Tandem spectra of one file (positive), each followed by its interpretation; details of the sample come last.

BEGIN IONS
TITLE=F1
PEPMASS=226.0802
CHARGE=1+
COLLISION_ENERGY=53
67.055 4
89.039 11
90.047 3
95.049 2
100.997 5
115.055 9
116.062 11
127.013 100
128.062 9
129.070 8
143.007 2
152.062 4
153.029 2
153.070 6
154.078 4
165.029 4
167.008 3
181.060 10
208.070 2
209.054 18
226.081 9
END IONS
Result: The ion is C12H15ClNO+. The selected precursor is its M+2 isotope peak. tR 2.8 min.

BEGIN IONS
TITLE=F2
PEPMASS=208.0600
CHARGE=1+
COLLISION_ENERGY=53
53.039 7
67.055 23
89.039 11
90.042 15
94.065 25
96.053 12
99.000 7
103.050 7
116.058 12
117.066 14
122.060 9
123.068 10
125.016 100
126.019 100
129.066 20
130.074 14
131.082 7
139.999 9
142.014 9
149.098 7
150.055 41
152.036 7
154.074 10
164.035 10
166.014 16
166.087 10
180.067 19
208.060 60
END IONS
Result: The ion is C12H12ClO+. The selected precursor is its M+1 isotope peak. tR 2.8 min.

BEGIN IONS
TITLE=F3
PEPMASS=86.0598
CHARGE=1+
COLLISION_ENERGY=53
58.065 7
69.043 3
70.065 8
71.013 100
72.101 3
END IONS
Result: The ion is C4H8NO+. Much of the strong signal is not assigned to this ion. tR 2.7 min.

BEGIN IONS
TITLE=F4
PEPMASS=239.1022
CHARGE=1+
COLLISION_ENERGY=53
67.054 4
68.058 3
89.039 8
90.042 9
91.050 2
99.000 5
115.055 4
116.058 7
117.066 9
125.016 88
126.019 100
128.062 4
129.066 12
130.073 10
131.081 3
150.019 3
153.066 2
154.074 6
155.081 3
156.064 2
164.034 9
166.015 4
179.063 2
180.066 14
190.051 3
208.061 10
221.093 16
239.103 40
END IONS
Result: The ion is C13H17ClNO+. The selected precursor is its M+1 isotope peak. tR 2.8 min.

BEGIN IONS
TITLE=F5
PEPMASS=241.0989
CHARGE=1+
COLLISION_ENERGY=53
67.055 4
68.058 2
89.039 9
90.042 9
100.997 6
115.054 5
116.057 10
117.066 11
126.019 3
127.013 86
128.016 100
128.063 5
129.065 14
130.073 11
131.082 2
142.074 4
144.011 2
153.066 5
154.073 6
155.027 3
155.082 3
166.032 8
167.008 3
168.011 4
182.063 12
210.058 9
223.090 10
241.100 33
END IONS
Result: Reads as iron adduct ion (FeC10H21N2O+). Confidence 0.90. tR 2.8 min.

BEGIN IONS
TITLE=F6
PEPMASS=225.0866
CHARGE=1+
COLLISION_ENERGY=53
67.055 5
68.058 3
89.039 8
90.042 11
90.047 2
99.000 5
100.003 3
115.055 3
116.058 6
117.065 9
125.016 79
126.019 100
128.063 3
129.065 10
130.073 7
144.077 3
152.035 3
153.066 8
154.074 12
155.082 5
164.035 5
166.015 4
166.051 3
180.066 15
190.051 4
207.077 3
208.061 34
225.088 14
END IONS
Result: The ion is C12H15ClNO+. The selected precursor is its M+1 isotope peak. tR 2.8 min.

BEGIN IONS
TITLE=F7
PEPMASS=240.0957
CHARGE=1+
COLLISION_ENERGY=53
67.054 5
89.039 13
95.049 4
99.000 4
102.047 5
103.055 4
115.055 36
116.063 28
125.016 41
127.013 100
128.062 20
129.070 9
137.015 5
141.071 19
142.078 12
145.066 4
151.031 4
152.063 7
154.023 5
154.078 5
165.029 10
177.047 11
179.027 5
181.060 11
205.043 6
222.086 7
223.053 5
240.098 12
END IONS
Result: The ion is C13H17ClNO+. Likely class: Benzene and substituted derivatives. The selected precursor is its M+2 isotope peak. Confidence 0.98. The spectrum may be mixed. tR 2.7 min.

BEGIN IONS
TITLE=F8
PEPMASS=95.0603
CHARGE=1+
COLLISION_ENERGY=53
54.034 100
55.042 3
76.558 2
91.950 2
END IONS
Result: The ion is C5H7N2+. Confidence 1.00. tR 2.8 min.
Peak formulas, by exact mass: 54.034 C3H4N+

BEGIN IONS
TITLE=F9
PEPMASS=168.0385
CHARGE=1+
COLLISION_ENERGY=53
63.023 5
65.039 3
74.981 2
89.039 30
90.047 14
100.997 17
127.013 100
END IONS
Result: The ion is C9H9ClN+. The selected precursor is its M+2 isotope peak. tR 2.8 min.

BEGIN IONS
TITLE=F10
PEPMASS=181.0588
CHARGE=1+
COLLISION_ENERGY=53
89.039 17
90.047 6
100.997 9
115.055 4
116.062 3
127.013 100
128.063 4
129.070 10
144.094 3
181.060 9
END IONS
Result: The ion is C11H12Cl+. The selected precursor is its M+2 isotope peak. tR 2.9 min.

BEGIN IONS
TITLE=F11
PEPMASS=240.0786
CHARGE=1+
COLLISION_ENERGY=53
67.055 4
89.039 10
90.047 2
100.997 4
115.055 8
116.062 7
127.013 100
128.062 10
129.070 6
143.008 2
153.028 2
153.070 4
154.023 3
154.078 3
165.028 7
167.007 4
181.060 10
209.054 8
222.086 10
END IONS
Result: The ion is C12H15ClNO2+. A better scan would help confirm this. Much of the strong signal is not assigned to this ion. The spectrum may be mixed. tR 2.8 min.

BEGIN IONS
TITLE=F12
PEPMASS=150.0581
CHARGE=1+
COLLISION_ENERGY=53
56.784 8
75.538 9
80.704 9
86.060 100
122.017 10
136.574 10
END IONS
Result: The ion is C5H12NO2S+. A better scan would help confirm this. Confidence 0.97. tR 2.7 min.
Peak formulas, by exact mass: 86.060 C4H8NO+

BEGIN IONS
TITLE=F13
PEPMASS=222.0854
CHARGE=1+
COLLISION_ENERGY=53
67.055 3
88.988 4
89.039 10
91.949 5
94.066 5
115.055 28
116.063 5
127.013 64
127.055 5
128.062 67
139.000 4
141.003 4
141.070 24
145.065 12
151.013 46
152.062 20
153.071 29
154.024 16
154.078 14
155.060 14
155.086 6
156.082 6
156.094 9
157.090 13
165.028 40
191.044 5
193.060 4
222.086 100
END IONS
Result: The ion is C13H15ClN+. The selected precursor is its M+2 isotope peak. tR 2.9 min.

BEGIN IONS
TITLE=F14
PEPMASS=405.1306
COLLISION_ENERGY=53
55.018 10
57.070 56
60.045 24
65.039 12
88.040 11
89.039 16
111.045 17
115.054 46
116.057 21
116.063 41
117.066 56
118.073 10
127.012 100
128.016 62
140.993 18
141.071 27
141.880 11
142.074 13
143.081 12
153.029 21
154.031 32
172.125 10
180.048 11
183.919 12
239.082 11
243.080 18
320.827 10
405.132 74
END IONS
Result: Neutral losses: C6H10O5 to 243.080. Formula: undetermined. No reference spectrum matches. tR 2.7 min.

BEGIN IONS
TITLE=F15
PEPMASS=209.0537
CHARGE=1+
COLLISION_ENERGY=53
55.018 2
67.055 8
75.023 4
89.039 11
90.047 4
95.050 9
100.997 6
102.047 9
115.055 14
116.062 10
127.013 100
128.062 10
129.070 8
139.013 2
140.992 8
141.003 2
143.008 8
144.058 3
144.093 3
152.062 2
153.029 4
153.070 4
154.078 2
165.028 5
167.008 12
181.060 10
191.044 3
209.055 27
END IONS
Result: The ion is C12H12ClO+. The selected precursor is its M+2 isotope peak. tR 2.8 min.

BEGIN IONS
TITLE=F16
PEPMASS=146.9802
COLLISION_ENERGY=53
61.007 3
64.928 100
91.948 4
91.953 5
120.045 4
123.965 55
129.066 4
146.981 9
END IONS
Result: Likely inorganic or metal-containing ion. Confidence 0.80. tR 2.8 min.

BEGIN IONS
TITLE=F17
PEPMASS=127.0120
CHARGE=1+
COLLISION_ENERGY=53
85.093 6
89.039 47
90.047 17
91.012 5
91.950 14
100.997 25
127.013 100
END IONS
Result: The ion is C7H6Cl+. The selected precursor is its M+2 isotope peak. Confidence 0.93. tR 2.8 min.

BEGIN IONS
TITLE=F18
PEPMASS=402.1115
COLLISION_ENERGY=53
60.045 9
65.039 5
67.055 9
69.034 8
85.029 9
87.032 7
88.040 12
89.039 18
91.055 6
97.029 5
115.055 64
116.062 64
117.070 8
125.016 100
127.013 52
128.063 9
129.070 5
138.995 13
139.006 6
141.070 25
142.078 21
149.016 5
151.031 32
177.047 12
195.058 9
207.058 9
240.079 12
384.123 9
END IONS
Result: Formula: undetermined. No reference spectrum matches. The spectrum may be mixed. tR 2.8 min.

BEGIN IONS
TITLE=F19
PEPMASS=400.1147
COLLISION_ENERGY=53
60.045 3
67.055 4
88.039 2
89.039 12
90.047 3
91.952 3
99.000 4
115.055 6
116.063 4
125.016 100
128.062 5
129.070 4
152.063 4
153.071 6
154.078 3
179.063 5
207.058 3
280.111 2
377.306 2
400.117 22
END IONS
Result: Ranked ion formulas (unconfirmed): C17H23NO8P+ (score 0.34, explains 90%). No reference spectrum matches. tR 2.7 min.

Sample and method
Organism or sample type: Rattus norvegicus
Instrument: Thermo Q Exactive Orbitrap
Time: 3 weeks treatment
Treatment: vehicle (saline)
Material: serum
Health: control (group housed)
Sample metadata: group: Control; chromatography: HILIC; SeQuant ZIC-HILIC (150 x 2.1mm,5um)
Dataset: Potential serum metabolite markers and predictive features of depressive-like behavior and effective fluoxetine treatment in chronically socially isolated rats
